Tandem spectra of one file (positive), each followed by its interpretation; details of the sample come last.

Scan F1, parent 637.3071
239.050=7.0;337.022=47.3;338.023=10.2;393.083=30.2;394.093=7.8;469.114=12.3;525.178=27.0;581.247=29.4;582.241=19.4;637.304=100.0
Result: Best ion formula, uncertain: C33H51O8P2+. (p = 0.58). Observed at 734 s.
Peaks:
337.022 C11H15O8P2+
393.083 C15H23O8P2+
394.093 C15H24O8P2+•
469.114 C21H27O8P2+
525.178 C25H35O8P2+
637.304 precursor
Chance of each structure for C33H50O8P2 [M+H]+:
CC(C)(C)c1ccc(OP2(=O)OCC3(CO2)COP(=O)(Oc2ccc(C(C)(C)C)cc2C(C)(C)C)OC3)c(C(C)(C)C)c1 0.47
something else 0.53

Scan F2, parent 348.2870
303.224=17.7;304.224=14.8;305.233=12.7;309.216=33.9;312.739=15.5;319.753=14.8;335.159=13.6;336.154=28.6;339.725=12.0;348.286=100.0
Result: Best ion formula, uncertain: C20H39NNaO2+. This ion alone may not settle the call. Much of the strong signal is not assigned to this ion. Observed at 744 s.

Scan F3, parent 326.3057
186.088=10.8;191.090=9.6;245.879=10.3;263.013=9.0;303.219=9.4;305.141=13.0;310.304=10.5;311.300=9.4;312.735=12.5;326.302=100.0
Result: Best ion formula, uncertain: C20H40NO2+. Observed at 745 s.

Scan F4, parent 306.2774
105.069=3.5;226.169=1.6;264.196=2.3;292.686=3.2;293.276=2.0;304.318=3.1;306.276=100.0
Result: Best ion formula, uncertain: C18H37NNaO+. This ion alone may not settle the call. Observed at 756 s.

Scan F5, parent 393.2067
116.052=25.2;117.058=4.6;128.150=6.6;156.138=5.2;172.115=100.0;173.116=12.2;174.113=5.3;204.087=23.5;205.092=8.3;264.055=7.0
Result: Ion C18H37N2OS3+, likely [M+H]+ of C18H36N2OS3; structure open. (p = 0.83). Observed at 761 s.
Peaks:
116.052 C5H10NS+
156.138 C9H18NO+
172.115 C9H18NS+
204.087 C9H18NS2+
264.055 C10H18NOS3+
Chance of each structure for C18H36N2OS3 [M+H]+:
CCCCN(CCCC)C(=O)SSC(=S)N(CCCC)CCCC (in silico) 0.19
something else 0.81

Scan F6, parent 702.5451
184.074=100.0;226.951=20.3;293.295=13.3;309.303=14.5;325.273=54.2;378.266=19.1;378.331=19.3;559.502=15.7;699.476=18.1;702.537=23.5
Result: Best ion formula, uncertain: C39H77NO7P+. Observed at 770 s.

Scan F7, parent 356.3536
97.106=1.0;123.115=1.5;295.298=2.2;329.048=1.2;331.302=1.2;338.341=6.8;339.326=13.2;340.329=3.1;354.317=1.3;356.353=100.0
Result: Ion C22H46NO2+, likely [M+H]+ of C22H45NO2; structure open. (p = 0.89). Observed at 772 s.
Peaks:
295.298 C20H39O+ (C2H7NO lost)
338.341 C22H44NO+ (H2O lost)
339.326 C22H43O2+ (NH3 lost)
356.353 precursor
Chance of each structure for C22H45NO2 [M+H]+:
Arachidoyl Ethanolamide, CCCCCCCCCCCCCCCCCCCC(=O)NCCO 0.21
something else 0.79

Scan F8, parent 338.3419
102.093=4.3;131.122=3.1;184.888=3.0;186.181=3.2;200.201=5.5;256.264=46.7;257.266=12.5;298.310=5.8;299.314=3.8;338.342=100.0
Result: Ion C22H44NO+, likely [M+H]+ of C22H43NO; structure open. (p = 0.71). Observed at 786 s.
Peaks:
200.201 C12H26NO+
256.264 C16H34NO+ (C6H10 lost)
298.310 C19H40NO+ (C3H4 lost)
338.342 precursor

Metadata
Species: Actinomyces naeslundii
Acquired on: maXis
Study design: Oral bacterial isolate Actinomyces naeslundii was grown anaerobically in SHI medium and sampled at several time points to profile secreted peptidic small molecules by LC-MS/MS. The design compares extracts at different growth times, with two replicates each.
Preparation in this study: Biofilm cultures extracted with ethyl acetate, then acetonitrile/methanol; UHPLC Kinetex C18 column, Bruker maXis qTOF, ESI positive mode, m/z 100-2000, data-dependent MS/MS.
Material: bacterial culture extract
Time: 72 h
Medium: SHI medium
Study: Actinomyces naeslundi oral isolate
